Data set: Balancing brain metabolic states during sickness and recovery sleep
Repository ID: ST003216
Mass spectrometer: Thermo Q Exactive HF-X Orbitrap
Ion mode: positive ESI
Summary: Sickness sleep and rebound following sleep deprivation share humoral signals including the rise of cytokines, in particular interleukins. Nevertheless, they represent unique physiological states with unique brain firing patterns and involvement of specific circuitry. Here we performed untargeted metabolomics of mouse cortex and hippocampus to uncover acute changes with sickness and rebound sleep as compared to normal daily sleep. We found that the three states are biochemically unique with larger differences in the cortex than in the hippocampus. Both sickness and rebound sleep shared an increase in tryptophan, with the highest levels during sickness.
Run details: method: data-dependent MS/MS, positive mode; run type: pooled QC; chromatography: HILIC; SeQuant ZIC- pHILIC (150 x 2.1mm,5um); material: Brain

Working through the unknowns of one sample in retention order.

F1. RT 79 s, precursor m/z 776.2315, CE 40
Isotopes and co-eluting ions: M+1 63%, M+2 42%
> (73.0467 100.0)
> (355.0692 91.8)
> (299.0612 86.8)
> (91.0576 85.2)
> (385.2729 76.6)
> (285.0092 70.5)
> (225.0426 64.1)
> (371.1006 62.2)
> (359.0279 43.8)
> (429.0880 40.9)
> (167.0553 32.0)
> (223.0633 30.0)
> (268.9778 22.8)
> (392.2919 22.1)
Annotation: Formula: undetermined. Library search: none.

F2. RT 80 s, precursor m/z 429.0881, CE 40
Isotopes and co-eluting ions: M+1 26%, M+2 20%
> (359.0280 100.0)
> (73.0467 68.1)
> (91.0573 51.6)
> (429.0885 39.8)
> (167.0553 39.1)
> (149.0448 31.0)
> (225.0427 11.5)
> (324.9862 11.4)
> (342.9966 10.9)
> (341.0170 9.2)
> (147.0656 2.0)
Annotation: Likely siloxane background ion. (p = 0.95)

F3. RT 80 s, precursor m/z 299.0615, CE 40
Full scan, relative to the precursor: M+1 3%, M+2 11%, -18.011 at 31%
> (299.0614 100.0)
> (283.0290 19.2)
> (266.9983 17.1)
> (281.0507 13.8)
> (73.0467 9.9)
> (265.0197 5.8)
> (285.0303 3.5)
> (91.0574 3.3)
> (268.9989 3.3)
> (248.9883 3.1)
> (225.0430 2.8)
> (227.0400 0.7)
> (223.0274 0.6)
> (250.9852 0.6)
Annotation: Likely metal adduct ion. (p = 0.52)

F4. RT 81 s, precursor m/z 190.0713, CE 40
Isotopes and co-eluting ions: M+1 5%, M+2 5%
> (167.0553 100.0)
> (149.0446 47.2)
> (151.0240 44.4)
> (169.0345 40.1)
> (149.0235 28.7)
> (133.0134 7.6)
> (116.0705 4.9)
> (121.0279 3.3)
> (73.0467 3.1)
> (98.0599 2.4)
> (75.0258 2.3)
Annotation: Likely siloxane background ion. (p = 0.95)

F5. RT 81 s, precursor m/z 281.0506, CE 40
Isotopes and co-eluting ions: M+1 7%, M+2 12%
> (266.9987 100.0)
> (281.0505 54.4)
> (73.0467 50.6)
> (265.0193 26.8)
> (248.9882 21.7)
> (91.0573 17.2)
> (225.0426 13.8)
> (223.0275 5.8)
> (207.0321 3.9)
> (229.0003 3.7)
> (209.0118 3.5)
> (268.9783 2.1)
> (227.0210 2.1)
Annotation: Likely siloxane background ion. (p = 0.95)

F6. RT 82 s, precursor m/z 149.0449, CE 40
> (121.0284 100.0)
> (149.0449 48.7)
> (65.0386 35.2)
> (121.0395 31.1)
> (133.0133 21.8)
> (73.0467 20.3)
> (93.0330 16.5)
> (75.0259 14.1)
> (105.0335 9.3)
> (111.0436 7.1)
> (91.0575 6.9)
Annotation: Small ions: 111.0436 C6H7O2+, 93.0330 C6H5O+. Formula: undetermined. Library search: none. The spectrum may be mixed.

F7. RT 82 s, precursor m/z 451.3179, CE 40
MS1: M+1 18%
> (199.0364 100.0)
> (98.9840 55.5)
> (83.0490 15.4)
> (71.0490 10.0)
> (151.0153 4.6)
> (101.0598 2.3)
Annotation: Ranked ion formulas (unconfirmed): C23H48O6P+ (score 0.85, explains 96%); C28H44NaO3+ (score 0.08, explains 96%). Top candidate: [M+H]+ of C23H47O6P. If C23H48O6P+: fragments: 199.0364 C5H12O6P+, 151.0153 C4H8O4P+, 98.9840 H4O4P+, 83.0490 C5H7O+, 71.0490 C4H7O+. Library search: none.

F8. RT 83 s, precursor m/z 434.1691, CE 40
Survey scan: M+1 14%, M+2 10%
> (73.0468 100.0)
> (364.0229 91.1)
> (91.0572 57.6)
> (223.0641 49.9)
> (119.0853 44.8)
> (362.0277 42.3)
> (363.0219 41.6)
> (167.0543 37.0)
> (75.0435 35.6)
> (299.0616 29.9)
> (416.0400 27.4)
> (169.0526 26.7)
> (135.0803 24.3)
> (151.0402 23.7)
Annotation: Small ions: 135.0803 C9H11O+, 119.0853 C9H11+, 75.0435 C3H7O2+. Formula: undetermined. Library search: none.

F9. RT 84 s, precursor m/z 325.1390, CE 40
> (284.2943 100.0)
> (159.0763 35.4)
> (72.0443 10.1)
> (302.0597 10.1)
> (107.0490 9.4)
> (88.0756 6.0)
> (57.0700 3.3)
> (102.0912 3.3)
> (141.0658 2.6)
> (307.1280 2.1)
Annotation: Small ions: 159.0763 C6H11N2O3+, 107.0490 C7H7O+, 88.0756 C4H10NO+, 72.0443 C3H6NO+. Formula: undetermined. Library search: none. The spectrum may be mixed.

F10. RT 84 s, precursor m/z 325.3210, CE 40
> (284.2943 100.0) [C18H38NO+]
> (159.0762 27.7)
> (72.0443 8.1) [C3H6NO+]
> (302.0595 8.0)
> (107.0490 7.7) [C7H7O+]
> (88.0756 5.9) [C4H10NO+]
> (57.0700 3.9)
> (102.0912 3.3)
> (141.0656 2.3)
Annotation: Ion formula probably C20H41N2O+. (p = 0.64) The spectrum may be mixed.

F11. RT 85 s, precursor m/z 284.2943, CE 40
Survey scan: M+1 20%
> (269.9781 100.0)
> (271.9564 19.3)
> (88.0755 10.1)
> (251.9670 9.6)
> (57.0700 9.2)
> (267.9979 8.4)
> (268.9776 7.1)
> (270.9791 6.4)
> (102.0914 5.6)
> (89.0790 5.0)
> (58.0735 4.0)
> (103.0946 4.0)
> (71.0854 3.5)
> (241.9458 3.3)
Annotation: Ion formula probably C18H38NO+. Some main peaks are unassigned, so the spectrum may be mixed.

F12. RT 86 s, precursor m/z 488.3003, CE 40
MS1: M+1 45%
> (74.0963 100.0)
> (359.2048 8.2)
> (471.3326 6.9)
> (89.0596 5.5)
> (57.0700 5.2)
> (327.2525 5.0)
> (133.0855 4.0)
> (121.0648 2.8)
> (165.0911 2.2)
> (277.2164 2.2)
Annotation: Ranked ion formulas (unconfirmed): C28H42NO6+ (score 0.89, explains 78%). If C28H42NO6+: fragment formulas: 327.2525 C19H35O4+, 74.0963 C4H12N+, 57.0700 C4H9+. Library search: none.

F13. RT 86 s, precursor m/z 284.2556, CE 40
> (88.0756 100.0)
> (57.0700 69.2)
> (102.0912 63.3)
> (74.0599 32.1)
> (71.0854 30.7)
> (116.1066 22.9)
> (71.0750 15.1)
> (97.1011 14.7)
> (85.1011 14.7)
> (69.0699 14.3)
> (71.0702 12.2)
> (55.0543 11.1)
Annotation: Small ions: 74.0599 C3H8NO+, 71.0854 C5H11+, 69.0699 C5H9+, 57.0700 C4H9+, 55.0543 C4H7+. Formula: undetermined. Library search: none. The spectrum may be mixed.

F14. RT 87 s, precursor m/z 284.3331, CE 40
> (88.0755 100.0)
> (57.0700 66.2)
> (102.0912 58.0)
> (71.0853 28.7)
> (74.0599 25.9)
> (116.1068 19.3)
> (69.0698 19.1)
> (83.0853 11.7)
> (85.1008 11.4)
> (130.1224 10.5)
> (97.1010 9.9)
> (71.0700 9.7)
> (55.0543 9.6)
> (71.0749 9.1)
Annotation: Small ions: 83.0853 C6H11+, 74.0599 C3H8NO+, 71.0853 C5H11+, 69.0698 C5H9+, 57.0700 C4H9+, 55.0543 C4H7+. Formula: undetermined. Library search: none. The spectrum may be mixed.

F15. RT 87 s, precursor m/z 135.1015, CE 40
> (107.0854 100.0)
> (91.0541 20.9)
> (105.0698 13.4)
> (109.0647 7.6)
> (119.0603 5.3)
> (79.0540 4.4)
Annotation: Ion formula C6H15O3+; adduct and structure open. This scan alone may not settle the call. Some main peaks are unassigned, so the spectrum may be mixed. The spectrum may be mixed.

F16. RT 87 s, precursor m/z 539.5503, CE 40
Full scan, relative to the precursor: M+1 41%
> (284.2943 100.0) [C18H38NO+]
> (256.2632 96.7) [C16H34NO+]
> (73.0467 24.3)
> (91.0572 20.3)
> (300.0621 17.4)
> (301.0591 16.1)
> (299.0608 13.7)
> (357.0687 13.4)
> (225.0417 11.7)
> (302.0600 10.4)
> (88.0756 10.1) [C4H10NO+]
> (149.0446 9.6)
> (167.0551 8.6)
> (304.2994 6.9)
Annotation: Ion formula probably C34H71N2O2+. This scan alone may not settle the call. (p = 0.72)

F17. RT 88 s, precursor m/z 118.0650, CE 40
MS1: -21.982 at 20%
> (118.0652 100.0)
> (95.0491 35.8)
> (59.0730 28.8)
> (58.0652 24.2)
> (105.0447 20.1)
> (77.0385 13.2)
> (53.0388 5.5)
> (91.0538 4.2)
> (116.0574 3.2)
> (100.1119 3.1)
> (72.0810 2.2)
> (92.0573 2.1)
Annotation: Ion formula C8H8N+; adduct and structure open.

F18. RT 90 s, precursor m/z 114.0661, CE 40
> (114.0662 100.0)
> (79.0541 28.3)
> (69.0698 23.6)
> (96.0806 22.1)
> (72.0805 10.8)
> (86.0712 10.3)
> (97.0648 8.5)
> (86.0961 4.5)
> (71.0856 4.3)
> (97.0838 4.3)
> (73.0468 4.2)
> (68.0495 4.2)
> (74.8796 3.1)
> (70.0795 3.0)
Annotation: Losses from the precursor: CO to 86.0712. Small ions: 97.0648 C6H9O+, 86.0712 C3H8N3+, 69.0698 C5H9+, 68.0495 C4H6N+. Formula: undetermined. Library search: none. The spectrum may be mixed.

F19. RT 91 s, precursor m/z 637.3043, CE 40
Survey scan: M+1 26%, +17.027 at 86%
> (581.2420 100.0) [C29H43O8P2+]
> (637.3046 74.4) [precursor]
> (337.0231 55.4) [C11H15O8P2+]
> (147.1167 29.6) [C11H15+]
> (83.0490 29.4) [C5H7O+]
> (525.1790 21.3) [C25H35O8P2+]
> (393.0858 19.8) [C15H23O8P2+]
> (57.0700 19.7) [C4H9+]
> (469.1186 10.2) [C21H27O8P2+]
> (175.0155 7.9) [C6H8O4P+]
> (239.0463 7.8) [C11H12O4P+]
> (141.0699 6.1) [C11H9+]
> (227.0472 4.8) [C10H12O4P+]
> (163.0156 4.5) [C5H8O4P+]
Annotation: Ion formula probably C33H51O8P2+. (p = 0.66).
Candidates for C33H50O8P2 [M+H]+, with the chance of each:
  CC(C)(C)c1ccc(OP2(=O)OCC3(CO2)COP(=O)(Oc2ccc(C(C)(C)C)cc2C(C)(C)C)OC3)c(C(C)(C)C)c1 49%
  something else 51%

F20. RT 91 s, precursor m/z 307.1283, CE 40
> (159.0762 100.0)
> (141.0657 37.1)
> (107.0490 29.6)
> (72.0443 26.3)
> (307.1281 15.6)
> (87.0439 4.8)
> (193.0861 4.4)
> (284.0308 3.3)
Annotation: Ranked ion formulas (unconfirmed): C15H19N2O5+ (score 0.86, explains 90%). Top candidate: [M+H]+ of C15H18N2O5. If C15H19N2O5+: main product ions: 193.0861 C11H13O3+, 159.0762 C6H11N2O3+, 141.0657 C6H9N2O2+, 107.0490 C7H7O+, 87.0439 C4H7O2+, 72.0443 C3H6NO+. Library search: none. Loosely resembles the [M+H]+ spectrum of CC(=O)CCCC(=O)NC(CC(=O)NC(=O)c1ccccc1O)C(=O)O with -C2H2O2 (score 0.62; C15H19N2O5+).

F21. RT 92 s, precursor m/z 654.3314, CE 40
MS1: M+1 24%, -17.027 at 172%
> (637.3049 100.0) [C33H51O8P2+]
> (581.2415 40.9) [C29H43O8P2+]
> (337.0228 28.8) [C11H15O8P2+]
> (393.0864 17.8) [C15H23O8P2+]
> (525.1813 16.4) [C25H35O8P2+]
> (57.0700 16.1) [C4H9+]
> (147.1168 16.0) [C11H15+]
> (83.0490 15.3) [C5H7O+]
> (311.2934 7.6) [C20H39O2+]
> (119.0856 6.9) [C9H11+]
> (469.1194 6.7)
> (73.0467 6.4)
> (239.0462 4.8) [C11H12O4P+]
> (105.0697 4.1) [C8H9+]
Annotation: [M+NH4]+ of C33H50O8P2; best candidate, uncertain: CC(C)(C)c1ccc(OP2(=O)OCC3(CO2)COP(=O)(Oc2ccc(C(C)(C)C)cc2C(C)(C)C)OC3)c(C(C)(C)C)c1. (p = 0.64).
Candidates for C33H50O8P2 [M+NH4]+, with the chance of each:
  CC(C)(C)c1ccc(OP2(=O)OCC3(CO2)COP(=O)(Oc2ccc(C(C)(C)C)cc2C(C)(C)C)OC3)c(C(C)(C)C)c1 64%
  something else 36%

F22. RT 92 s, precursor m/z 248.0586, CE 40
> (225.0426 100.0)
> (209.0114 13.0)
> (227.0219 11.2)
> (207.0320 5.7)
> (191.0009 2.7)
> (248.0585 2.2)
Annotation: Likely siloxane background ion. (p = 0.95)

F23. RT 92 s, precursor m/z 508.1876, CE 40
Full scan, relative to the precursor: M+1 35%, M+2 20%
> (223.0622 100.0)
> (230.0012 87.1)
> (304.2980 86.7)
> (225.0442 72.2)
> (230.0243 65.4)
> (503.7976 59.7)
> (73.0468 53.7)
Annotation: Likely siloxane background ion. This scan alone may not settle the call. (p = 0.93)

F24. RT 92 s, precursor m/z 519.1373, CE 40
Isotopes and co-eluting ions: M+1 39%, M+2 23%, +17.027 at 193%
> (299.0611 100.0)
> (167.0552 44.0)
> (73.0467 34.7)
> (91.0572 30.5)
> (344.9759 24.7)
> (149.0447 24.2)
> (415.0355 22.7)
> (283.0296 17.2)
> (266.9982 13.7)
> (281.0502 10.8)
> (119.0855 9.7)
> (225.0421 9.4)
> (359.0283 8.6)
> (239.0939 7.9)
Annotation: Small ions: 149.0447 C5H9O5+, 119.0855 C9H11+. Formula: undetermined. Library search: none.

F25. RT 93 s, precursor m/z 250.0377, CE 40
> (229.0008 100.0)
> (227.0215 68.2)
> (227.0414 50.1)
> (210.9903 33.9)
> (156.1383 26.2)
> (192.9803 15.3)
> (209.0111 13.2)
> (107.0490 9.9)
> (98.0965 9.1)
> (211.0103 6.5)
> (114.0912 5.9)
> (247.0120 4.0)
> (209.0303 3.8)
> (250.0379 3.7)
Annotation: Small ions: 114.0912 C6H12NO+, 107.0490 C7H7O+, 98.0965 C6H12N+. Formula: undetermined. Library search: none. The spectrum may be mixed.

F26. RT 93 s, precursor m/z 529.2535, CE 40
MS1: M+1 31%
> (159.0763 100.0) [C6H11N2O3+]
> (307.1283 64.3) [C15H19N2O5+]
> (107.0490 29.6) [C7H7O+]
> (72.0443 24.2) [C3H6NO+]
> (141.0658 21.0) [C6H9N2O2+]
> (163.1116 10.8) [C11H15O+]
> (325.1394 9.9) [C15H21N2O6+]
> (455.1805 7.6) [C24H27N2O7+]
> (149.0597 7.5) [C9H9O2+]
> (115.1227 6.0) [C6H15N2+]
> (72.0807 4.3) [C4H10N+]
> (511.2427 4.1) [C28H35N2O7+]
> (473.1911 3.8)
> (114.0656 3.0)
Annotation: Ion C28H37N2O8+, likely [M+H]+ of C28H36N2O8; structure open. (p = 0.87).
Candidates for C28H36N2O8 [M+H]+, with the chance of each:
  CC(C)(C)c1cc(CCC(=O)OCCNC(=O)C(=O)NCCOC(=O)CCc2ccc(O)cc2)ccc1O (in silico) 19%
  something else 81%

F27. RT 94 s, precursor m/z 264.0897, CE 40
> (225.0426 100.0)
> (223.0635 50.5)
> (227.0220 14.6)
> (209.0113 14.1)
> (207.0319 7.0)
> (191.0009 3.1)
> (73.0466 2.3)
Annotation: Likely siloxane background ion. (p = 0.95)

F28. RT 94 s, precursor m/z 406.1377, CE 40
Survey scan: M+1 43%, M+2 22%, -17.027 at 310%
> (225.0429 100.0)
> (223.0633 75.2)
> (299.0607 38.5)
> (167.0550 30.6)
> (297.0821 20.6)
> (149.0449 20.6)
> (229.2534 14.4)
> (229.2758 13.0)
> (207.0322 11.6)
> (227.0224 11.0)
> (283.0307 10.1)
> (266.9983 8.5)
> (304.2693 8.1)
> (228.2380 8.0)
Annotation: Likely siloxane background ion. (p = 0.95)

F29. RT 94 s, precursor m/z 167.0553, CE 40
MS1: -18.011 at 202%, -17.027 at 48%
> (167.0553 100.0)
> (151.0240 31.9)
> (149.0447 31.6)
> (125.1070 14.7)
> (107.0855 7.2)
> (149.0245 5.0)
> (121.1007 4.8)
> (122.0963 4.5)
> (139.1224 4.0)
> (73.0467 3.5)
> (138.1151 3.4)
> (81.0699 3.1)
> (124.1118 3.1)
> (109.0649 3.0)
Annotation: Likely magnesium adduct ion: MgC7H11O3+. (p = 0.66)
